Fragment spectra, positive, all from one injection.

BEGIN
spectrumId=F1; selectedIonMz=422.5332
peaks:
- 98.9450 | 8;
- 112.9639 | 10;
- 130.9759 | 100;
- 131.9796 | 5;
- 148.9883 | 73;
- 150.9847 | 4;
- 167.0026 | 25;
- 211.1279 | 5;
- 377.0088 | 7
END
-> Reads as inorganic or metal-containing ion. tR 0.2 min.

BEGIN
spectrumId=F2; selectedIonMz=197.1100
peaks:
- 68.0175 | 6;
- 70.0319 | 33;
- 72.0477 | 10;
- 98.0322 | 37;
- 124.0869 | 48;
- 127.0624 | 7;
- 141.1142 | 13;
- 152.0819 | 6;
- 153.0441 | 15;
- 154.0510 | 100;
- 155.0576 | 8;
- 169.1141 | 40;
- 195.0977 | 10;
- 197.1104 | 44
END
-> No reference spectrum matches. No formula scored well. Precursor loses CO to 169.1141. tR 0.2 min.

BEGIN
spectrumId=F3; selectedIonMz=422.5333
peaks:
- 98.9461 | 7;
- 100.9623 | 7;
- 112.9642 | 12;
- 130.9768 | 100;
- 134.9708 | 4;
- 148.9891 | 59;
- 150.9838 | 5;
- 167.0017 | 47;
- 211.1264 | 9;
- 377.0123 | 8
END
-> Reads as inorganic or metal-containing ion. tR 0.2 min.

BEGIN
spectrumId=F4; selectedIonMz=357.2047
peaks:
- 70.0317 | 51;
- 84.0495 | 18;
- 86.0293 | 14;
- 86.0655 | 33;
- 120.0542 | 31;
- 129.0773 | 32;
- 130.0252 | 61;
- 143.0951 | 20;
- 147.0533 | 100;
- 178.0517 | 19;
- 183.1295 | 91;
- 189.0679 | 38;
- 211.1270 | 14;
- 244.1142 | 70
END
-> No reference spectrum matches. No formula scored well. tR 0.5 min.

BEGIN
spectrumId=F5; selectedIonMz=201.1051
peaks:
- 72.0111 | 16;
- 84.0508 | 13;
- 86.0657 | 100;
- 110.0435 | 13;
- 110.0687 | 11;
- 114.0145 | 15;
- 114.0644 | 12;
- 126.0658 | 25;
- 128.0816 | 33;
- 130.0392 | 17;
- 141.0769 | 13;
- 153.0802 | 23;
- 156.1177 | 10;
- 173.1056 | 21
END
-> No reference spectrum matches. No formula scored well. tR 0.7 min.

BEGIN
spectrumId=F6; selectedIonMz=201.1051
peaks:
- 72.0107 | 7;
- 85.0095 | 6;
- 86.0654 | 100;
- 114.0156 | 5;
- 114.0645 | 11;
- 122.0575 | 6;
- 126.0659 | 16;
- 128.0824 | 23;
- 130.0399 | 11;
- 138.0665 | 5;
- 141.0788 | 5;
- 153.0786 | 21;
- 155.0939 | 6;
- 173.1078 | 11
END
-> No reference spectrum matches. No formula scored well. tR 0.7 min.

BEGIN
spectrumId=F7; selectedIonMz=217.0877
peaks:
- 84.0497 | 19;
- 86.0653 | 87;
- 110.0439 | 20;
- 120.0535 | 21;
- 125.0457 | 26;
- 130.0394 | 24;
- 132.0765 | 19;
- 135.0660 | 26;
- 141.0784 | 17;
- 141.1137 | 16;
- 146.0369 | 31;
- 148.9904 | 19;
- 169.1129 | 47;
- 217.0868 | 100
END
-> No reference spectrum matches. No formula scored well. Low-mass fragments fit 141.1137 C6H13N4+. tR 0.7 min.

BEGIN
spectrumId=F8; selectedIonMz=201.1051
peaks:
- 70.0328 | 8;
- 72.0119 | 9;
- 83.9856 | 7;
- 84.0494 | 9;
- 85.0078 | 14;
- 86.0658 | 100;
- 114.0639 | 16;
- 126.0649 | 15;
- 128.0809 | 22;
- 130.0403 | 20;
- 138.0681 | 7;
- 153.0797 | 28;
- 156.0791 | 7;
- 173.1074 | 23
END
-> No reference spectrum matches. No formula scored well. tR 0.7 min.

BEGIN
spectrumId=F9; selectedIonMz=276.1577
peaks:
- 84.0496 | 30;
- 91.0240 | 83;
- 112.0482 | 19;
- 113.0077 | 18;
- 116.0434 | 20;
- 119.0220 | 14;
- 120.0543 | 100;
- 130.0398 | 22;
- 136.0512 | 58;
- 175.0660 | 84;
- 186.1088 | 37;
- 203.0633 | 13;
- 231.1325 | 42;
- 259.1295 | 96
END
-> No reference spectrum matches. No formula scored well. Precursor loses NH3 to 259.1295. tR 0.7 min.

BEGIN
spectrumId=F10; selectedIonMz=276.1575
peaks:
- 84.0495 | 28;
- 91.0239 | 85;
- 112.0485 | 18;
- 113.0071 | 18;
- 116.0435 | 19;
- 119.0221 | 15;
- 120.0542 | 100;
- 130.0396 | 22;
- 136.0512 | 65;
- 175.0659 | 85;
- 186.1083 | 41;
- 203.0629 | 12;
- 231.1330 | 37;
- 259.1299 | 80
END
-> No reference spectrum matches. No formula scored well. Precursor loses NH3 to 259.1299. tR 0.8 min.

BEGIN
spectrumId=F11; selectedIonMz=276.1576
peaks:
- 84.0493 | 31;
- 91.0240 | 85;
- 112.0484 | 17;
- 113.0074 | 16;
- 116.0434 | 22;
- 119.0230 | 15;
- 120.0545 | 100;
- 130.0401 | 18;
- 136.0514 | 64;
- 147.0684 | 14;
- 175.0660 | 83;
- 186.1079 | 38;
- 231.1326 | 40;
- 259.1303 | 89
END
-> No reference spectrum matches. No formula scored well. Precursor loses NH3 to 259.1303. tR 0.8 min.

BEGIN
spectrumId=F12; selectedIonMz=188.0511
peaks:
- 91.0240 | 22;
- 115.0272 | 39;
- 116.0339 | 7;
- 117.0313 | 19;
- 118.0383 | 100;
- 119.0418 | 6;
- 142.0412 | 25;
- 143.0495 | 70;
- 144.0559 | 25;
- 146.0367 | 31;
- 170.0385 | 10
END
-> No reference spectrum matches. No formula scored well. tR 0.8 min.

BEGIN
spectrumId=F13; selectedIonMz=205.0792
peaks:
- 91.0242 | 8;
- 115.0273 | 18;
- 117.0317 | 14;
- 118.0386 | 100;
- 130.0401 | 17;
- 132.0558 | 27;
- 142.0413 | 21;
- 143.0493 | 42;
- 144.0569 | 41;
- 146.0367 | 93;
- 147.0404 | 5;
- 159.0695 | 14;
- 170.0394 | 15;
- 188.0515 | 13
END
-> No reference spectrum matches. No formula scored well. Precursor loses NH3 to 188.0515. tR 0.8 min.

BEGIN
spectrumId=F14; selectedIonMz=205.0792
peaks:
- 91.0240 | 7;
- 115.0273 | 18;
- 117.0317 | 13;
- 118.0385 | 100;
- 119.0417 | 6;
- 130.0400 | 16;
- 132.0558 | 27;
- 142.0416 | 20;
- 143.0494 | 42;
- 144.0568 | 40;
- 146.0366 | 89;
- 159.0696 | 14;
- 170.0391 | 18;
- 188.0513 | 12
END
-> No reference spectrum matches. No formula scored well. Precursor loses NH3 to 188.0513. tR 0.9 min.

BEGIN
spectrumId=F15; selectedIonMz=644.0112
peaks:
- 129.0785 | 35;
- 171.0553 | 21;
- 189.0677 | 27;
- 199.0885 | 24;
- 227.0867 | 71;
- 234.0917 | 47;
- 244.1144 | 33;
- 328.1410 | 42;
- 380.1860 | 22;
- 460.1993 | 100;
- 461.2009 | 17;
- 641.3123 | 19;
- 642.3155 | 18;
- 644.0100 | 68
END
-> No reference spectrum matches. No formula scored well. tR 0.9 min.

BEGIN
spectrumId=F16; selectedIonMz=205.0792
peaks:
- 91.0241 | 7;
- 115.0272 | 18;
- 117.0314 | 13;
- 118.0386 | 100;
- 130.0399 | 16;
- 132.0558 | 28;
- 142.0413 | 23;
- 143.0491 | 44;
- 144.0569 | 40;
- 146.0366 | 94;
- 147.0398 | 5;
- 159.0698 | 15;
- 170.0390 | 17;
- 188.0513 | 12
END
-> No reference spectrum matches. No formula scored well. Precursor loses NH3 to 188.0513. tR 0.9 min.

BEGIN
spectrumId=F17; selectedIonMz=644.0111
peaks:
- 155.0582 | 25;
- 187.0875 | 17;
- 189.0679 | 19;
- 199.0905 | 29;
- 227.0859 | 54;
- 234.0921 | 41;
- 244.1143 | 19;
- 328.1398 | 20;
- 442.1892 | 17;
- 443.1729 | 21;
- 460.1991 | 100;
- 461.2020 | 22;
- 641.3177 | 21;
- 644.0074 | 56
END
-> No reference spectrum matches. No formula scored well. tR 0.9 min.

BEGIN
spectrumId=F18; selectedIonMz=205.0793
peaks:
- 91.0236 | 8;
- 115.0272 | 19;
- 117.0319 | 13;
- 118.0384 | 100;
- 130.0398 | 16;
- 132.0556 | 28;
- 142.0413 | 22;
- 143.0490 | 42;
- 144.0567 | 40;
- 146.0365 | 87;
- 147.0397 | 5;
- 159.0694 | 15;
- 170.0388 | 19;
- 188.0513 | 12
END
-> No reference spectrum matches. No formula scored well. Precursor loses NH3 to 188.0513. tR 0.9 min.

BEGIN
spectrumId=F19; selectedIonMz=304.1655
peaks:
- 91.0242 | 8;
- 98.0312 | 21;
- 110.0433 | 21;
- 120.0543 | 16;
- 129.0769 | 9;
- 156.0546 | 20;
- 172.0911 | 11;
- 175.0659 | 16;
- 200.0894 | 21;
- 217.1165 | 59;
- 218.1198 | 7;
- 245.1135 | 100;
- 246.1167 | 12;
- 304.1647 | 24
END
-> Likely magnesium adduct ion: MgC14H29O3Cl+. tR 1.0 min.

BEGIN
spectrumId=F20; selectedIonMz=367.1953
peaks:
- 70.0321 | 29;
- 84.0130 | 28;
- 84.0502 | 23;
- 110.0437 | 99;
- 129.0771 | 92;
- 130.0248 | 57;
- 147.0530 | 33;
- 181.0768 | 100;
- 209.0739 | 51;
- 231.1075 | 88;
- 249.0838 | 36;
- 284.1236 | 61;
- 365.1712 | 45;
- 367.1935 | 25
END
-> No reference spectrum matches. No formula scored well. tR 1.0 min.

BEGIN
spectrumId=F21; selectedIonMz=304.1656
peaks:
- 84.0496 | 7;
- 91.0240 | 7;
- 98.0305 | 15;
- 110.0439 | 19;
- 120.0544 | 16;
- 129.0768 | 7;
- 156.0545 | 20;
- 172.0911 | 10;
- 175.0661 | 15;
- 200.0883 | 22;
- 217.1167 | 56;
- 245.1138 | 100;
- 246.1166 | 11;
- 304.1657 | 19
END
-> Likely magnesium adduct ion: MgC14H29O3Cl+. tR 1.0 min.

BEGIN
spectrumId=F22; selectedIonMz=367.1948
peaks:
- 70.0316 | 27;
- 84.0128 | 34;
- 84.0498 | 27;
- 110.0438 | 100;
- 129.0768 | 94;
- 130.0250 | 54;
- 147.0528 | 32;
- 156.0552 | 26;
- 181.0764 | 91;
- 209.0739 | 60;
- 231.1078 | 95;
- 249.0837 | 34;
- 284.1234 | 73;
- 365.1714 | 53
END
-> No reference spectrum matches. No formula scored well. Low-mass fragments fit 156.0552 C9H6N3+. tR 1.1 min.

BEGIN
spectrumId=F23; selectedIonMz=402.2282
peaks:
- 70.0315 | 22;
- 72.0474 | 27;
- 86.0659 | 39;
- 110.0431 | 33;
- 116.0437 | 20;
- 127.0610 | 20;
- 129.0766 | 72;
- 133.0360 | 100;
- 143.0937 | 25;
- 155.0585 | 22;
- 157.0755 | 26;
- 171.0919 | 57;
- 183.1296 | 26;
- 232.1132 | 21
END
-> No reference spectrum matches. No formula scored well. Low-mass fragments fit 171.0919 C11H11N2+, 157.0755 C10H9N2+. tR 1.1 min.

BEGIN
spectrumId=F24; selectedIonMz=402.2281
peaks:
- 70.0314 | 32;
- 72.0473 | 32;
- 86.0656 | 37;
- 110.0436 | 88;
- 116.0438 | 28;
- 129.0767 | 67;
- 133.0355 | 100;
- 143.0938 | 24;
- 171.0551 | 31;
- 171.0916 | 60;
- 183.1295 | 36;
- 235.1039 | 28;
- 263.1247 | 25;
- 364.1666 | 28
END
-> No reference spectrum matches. No formula scored well. Low-mass fragments fit 171.0916 C11H11N2+. tR 1.2 min.

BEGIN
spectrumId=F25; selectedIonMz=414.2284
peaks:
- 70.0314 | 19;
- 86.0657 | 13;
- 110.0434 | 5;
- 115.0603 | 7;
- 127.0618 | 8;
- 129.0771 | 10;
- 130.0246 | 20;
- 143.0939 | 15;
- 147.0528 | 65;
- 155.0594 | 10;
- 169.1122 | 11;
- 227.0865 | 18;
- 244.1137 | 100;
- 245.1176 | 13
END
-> Likely magnesium adduct ion: MgC18H36N3O4S+. tR 1.2 min.

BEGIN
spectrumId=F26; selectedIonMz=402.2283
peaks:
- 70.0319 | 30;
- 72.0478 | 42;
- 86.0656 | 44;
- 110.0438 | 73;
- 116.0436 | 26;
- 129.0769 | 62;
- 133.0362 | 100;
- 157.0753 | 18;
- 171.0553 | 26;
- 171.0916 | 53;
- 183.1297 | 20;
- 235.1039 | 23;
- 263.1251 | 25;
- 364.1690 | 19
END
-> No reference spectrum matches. No formula scored well. Low-mass fragments fit 171.0916 C11H11N2+. tR 1.2 min.

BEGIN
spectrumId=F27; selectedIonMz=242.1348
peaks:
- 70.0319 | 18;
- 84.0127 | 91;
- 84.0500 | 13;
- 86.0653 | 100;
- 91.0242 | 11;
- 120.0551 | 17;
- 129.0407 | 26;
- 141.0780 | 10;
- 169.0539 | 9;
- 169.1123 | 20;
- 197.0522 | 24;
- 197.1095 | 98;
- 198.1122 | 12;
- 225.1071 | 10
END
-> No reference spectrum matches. No formula scored well. tR 1.2 min.

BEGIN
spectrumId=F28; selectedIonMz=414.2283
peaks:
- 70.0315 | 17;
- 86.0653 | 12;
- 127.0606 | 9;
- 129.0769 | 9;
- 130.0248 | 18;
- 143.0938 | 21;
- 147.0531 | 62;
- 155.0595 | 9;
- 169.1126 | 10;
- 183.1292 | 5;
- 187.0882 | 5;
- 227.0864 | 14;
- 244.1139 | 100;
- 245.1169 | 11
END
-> Likely magnesium adduct ion: MgC18H36N3O4S+. tR 1.2 min.

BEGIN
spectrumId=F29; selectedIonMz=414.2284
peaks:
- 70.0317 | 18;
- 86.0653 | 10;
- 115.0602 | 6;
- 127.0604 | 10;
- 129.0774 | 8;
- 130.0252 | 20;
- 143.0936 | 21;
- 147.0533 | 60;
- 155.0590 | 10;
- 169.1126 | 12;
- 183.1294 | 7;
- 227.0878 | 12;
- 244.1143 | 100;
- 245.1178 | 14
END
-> Likely magnesium adduct ion: MgC18H36N3O4S+. tR 1.3 min.

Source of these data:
Species named by the depositors: Skin microbe isolates
Mass spectrometer: impact HD
Material: culture extract of skin isolate
Extract: SPE HLB, 100% MeOH elution
Setting: human skin isolate
Medium: TSB
Dataset: Human Skin Microbiome Isolates
Accession: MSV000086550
